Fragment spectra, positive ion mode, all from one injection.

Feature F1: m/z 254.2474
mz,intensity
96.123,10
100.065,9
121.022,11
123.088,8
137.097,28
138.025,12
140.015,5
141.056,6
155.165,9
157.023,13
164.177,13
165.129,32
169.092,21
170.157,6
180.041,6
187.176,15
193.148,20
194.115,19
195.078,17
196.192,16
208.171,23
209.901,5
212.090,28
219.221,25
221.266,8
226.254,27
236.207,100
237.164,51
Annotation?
Tentative composition C16H32NO+. Much of the strong signal is not assigned to this ion. It comes off at 5288 s.

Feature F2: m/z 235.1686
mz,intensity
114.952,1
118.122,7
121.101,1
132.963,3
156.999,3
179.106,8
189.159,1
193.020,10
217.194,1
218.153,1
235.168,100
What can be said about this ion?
Tentative composition C15H23O2+. This spectrum alone may not be enough to confirm it. It comes off at 5297 s.

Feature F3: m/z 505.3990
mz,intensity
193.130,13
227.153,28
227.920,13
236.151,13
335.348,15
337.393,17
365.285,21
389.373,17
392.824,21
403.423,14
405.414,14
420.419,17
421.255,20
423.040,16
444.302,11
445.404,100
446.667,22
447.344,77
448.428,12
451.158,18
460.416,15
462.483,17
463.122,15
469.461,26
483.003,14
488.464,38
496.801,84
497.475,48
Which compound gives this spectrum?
Tentative composition C30H53N2O4+. Much of the strong signal is not assigned to this ion. It comes off at 5310 s.

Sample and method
Sample origin: Papio anubis
Instrument: LTQ Orbitrap Velos (Thermo Scientific)
Material: fetal cardiac tissue
Data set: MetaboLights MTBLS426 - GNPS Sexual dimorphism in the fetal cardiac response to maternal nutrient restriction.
Keywords: Papio anubis
Repository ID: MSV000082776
